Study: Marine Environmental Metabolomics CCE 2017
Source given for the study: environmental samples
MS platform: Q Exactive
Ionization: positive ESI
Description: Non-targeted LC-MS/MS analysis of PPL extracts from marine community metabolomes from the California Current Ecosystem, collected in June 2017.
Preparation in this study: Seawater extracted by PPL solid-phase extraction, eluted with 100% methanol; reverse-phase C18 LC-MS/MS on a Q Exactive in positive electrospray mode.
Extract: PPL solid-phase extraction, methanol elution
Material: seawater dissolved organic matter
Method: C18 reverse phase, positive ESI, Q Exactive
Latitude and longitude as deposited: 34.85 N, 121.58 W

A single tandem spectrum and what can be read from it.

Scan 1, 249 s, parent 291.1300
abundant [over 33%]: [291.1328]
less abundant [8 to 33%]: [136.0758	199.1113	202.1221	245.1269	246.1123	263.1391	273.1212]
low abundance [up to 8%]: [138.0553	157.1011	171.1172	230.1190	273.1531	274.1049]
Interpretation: Precursor loses NH3 to 274.1049. Low-mass fragments fit 138.0553 C7H8NO2+, 136.0758 C8H10NO+.
